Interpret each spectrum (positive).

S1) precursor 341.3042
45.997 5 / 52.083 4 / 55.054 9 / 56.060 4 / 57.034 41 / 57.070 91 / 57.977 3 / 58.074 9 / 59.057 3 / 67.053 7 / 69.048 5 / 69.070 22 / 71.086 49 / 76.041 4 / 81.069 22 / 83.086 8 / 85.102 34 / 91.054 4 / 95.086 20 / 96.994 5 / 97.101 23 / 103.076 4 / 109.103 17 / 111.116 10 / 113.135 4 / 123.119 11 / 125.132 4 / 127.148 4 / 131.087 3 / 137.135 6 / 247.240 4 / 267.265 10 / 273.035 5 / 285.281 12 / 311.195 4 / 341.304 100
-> Probably MG 18:0, C21H42O4, as [M+H-H2O]+. It comes off at 26.3 min.
Peak formulas, by exact mass: 55.054 = C4H7+; 57.034 = C3H5O+; 57.070 = C4H9+; 69.070 = C5H9+; 71.086 = C5H11+; 81.069 = C6H9+; 83.086 = C6H11+; 91.054 = C7H7+; 95.086 = C7H11+; 97.101 = C7H13+; 111.116 = C8H15+; 127.148 = C9H19+; 341.304 = precursor

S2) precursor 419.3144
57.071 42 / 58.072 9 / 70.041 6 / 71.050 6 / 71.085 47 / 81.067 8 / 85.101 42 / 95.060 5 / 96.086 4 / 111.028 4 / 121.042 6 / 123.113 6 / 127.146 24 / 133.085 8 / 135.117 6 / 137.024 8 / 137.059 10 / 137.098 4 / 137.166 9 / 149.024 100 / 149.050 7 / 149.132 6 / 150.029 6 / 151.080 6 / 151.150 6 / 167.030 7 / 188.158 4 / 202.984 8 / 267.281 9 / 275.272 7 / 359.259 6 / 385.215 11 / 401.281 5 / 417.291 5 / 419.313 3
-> Likely formula C26H42O4 ([M+H]+, ion C26H43O4+). It comes off at 26.3 min.

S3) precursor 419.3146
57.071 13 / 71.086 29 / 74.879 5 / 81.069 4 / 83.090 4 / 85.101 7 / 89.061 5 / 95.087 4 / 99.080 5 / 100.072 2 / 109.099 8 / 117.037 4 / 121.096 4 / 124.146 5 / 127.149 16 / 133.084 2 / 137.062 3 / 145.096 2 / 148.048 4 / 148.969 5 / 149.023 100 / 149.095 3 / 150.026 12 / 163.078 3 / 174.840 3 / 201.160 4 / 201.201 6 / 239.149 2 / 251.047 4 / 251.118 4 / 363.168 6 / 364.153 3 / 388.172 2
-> Likely formula C26H42O4 ([M+H]+, ion C26H43O4+). Class: Benzene and substituted derivatives. A better scan would help confirm this. It comes off at 26.3 min.
Structure candidates for C26H42O4 [M+H]+, most likely first: Maxacalcitol, C=C1C(=CC=C2CCCC3(C)C2CCC3C(C)OCCC(C)(C)O)CC(O)CC1O: 21%; bis(4,5-dimethylheptyl) benzene-1,2-dicarboxylate, CCC(C)C(C)CCCOC(=O)c1ccccc1C(=O)OCCCC(C)C(C)CC: 7%; Diisononyl phthalate, CC(C)CCCCCCOC(=O)c1ccccc1C(=O)OCCCCCCC(C)C: 6%; bis(4,5,5-trimethylhexyl) benzene-1,2-dicarboxylate, CC(CCCOC(=O)c1ccccc1C(=O)OCCCC(C)C(C)(C)C)C(C)(C)C: 4%; CCCCC(C)CCCOC(=O)c1ccccc1C(=O)OCCCCCCC(C)C: 3%; not listed: 59%
Peak formulas, by exact mass: 57.071 = C4H9+; 71.086 = C5H11+; 81.069 = C6H9+; 85.101 = C6H13+; 99.080 = C6H11O+; 149.023 = C8H5O3+

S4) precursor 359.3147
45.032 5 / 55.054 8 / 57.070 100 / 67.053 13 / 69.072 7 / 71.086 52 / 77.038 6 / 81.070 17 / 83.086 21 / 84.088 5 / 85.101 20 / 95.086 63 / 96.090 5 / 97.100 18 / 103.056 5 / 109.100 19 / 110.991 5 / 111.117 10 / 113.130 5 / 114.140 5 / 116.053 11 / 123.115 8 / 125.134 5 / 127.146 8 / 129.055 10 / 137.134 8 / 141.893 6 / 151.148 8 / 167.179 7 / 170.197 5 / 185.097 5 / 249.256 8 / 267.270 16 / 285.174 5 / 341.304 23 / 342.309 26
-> Tentatively the lipid MG 18:0 (C21H42O4, [M+H]+). It comes off at 26.3 min.
Peak formulas, by exact mass: 45.032 = C2H5O+; 55.054 = C4H7+; 57.070 = C4H9+; 67.053 = C5H7+; 71.086 = C5H11+; 77.038 = C6H5+; 81.070 = C6H9+; 85.101 = C6H13+; 95.086 = C7H11+; 97.100 = C7H13+; 109.100 = C8H13+; 111.117 = C8H15+; 129.055 = C6H9O3+; 151.148 = C11H19+; 167.179 = C12H23+ (C9H20O4 lost); 341.304 = C21H41O3+ (H2O lost)

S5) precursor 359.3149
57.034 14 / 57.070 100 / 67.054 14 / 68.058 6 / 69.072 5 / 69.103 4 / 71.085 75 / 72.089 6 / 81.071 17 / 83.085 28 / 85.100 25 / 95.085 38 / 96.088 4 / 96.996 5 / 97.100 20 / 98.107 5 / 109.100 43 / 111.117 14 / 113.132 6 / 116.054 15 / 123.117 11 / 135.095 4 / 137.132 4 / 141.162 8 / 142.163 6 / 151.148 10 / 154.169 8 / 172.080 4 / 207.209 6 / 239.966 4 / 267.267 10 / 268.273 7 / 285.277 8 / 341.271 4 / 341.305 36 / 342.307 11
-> Tentatively the lipid MG 18:0 (C21H42O4, [M+H]+). It comes off at 26.3 min.
Peak formulas, by exact mass: 57.034 = C3H5O+; 57.070 = C4H9+; 67.054 = C5H7+; 71.085 = C5H11+; 83.085 = C6H11+; 85.100 = C6H13+; 95.085 = C7H11+; 97.100 = C7H13+; 109.100 = C8H13+; 111.117 = C8H15+; 113.132 = C8H17+; 123.117 = C9H15+; 137.132 = C10H17+; 141.162 = C10H21+; 151.148 = C11H19+; 267.267 = C18H35O+ (C3H8O3 lost); 341.305 = C21H41O3+ (H2O lost)

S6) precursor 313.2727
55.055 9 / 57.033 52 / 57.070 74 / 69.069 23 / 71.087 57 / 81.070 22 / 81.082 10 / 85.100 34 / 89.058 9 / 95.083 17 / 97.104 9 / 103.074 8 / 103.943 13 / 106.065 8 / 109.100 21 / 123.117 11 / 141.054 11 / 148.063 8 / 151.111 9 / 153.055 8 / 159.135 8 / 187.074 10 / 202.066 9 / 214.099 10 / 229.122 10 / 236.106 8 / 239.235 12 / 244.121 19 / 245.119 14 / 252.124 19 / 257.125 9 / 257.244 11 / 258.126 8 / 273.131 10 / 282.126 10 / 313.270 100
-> By mass alone: 123.117 C9H15+, 106.065 C7H8N+, 85.100 C6H13+, 81.070 C6H9+, 69.069 C5H9+, 57.070 C4H9+, 57.033 C3H5O+. It comes off at 26.3 min.

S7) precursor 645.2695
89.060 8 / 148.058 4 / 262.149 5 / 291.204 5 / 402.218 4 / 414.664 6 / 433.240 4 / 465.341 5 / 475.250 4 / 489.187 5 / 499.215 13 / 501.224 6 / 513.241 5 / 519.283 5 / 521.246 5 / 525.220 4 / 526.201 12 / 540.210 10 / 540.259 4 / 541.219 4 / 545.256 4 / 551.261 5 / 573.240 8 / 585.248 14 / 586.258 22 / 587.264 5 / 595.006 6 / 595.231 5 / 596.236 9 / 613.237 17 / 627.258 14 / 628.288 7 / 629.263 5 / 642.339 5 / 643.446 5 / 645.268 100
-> Neutral losses: H2O to 627.258, C2H4O2 to 585.248. By mass alone: 89.060 C4H9O2+. It comes off at 26.3 min.

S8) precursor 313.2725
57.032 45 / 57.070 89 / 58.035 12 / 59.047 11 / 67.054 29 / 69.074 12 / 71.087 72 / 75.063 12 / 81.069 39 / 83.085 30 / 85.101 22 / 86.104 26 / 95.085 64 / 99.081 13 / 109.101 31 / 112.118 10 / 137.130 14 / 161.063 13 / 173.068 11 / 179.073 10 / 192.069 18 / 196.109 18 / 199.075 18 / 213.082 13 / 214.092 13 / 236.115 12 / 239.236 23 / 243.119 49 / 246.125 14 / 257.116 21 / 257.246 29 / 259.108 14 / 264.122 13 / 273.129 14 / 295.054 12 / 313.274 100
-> Tentatively the lipid MG 16:0 (C19H38O4, [M+H-H2O]+). It comes off at 26.3 min.

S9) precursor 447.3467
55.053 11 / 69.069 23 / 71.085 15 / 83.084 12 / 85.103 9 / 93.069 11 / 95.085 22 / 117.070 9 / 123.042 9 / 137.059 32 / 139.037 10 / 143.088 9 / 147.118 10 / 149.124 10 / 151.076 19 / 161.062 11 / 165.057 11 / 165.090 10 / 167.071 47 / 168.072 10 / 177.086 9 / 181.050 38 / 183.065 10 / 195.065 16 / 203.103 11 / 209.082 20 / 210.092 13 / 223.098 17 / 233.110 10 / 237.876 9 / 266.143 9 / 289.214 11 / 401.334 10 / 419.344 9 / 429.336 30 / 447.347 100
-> Tentative composition C28H47O4+. A better scan would help confirm this. It comes off at 26.3 min.

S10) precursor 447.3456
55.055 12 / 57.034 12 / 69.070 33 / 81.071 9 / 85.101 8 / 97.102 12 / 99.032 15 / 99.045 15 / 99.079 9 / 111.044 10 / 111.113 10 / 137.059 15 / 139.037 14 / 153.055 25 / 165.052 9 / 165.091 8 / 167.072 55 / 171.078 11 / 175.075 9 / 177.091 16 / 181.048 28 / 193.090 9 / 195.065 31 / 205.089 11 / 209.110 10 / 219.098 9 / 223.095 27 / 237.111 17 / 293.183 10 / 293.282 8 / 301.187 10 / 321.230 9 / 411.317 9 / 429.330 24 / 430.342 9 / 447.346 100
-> Tentative composition C28H47O4+. It comes off at 26.4 min.

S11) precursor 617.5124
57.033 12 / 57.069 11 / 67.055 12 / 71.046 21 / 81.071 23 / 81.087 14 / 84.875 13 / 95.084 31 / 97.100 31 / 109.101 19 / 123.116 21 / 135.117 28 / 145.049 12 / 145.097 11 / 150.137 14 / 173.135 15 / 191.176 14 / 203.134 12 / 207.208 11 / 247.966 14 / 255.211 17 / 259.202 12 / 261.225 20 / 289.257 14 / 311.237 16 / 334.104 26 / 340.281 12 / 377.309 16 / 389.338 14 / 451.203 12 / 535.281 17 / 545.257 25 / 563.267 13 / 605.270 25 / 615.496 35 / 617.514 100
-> Tentative composition C39H69O5+. Some main peaks are unassigned, so the spectrum may be mixed. It comes off at 26.4 min.

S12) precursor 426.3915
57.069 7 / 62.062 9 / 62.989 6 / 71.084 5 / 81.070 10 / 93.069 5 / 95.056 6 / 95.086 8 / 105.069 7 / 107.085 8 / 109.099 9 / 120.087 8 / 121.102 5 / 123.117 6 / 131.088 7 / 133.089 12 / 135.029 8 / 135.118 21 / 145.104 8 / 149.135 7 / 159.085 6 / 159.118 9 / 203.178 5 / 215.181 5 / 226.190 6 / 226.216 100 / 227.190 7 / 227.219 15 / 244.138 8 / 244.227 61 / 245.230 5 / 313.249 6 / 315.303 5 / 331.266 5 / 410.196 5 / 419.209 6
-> Likely formula C26H51NO3 ([M+H]+, ion C26H52NO3+). A better scan would help confirm this. It comes off at 26.4 min.
Peak formulas, by exact mass: 57.069 = C4H9+; 81.070 = C6H9+; 93.069 = C7H9+; 105.069 = C8H9+; 107.085 = C8H11+; 123.117 = C9H15+; 133.089 = C9H11N+•; 226.216 = C14H28NO+; 244.227 = C14H30NO2+ (C12H22O lost); 315.303 = C23H39+ (C3H13NO3 lost)

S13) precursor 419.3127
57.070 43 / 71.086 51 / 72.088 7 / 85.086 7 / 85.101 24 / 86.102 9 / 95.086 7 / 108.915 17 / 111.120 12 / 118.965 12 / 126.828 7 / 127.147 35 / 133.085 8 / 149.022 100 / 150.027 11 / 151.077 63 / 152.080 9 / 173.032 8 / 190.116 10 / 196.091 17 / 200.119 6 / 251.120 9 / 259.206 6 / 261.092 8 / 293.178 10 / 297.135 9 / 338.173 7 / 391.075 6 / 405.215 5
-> The ion is C26H43O4+. A better scan would help confirm this. It comes off at 26.4 min.

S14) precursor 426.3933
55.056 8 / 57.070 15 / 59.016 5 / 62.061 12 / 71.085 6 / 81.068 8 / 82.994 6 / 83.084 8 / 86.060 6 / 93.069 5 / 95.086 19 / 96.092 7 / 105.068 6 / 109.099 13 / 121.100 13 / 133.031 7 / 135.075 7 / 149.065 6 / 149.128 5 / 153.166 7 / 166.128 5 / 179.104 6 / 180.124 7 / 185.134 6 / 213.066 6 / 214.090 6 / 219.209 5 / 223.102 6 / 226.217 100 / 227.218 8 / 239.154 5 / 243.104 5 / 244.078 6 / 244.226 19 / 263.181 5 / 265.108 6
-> Tentative composition C26H52NO3+. It comes off at 26.4 min.
Peak formulas, by exact mass: 57.070 = C4H9+; 62.061 = C2H8NO+; 71.085 = C5H11+; 86.060 = C4H8NO+; 93.069 = C7H9+; 95.086 = C7H11+; 121.100 = C9H13+; 226.217 = C14H28NO+; 244.226 = C14H30NO2+ (C12H22O lost)

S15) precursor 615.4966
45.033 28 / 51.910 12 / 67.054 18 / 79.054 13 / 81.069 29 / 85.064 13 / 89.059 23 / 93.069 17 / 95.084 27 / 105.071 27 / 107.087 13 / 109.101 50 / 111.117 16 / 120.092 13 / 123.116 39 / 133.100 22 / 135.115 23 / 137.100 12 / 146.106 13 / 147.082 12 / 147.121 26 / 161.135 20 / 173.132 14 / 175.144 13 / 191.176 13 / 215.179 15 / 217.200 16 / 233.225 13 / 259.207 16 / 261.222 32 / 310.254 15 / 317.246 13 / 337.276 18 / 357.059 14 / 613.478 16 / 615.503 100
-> By mass alone: 173.132 C13H17+, 123.116 C9H15+, 109.101 C8H13+, 89.059 C4H9O2+, 85.064 C5H9O+, 81.069 C6H9+, 79.054 C6H7+, 67.054 C5H7+, 45.033 C2H5O+. It comes off at 26.4 min.

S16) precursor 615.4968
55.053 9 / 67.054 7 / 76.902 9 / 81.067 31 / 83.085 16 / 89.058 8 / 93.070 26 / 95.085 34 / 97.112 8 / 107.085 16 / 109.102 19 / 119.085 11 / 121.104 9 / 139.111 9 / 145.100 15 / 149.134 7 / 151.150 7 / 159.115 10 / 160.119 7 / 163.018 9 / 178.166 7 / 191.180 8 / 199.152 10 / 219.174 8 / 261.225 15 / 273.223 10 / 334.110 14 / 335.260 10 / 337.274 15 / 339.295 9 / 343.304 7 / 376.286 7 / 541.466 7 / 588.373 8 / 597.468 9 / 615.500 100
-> Likely formula C39H66O5 ([M+H]+, ion C39H67O5+). It comes off at 26.4 min.

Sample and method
Species: Nepenthes x ventrata
MS platform: Bruker Daltonics maXis series
Sample: material: leaf blade; time: 72 h; method: concentrated injection, positive mode; treatment: untreated (no prey); extract: polar (methanol buffer)
Project: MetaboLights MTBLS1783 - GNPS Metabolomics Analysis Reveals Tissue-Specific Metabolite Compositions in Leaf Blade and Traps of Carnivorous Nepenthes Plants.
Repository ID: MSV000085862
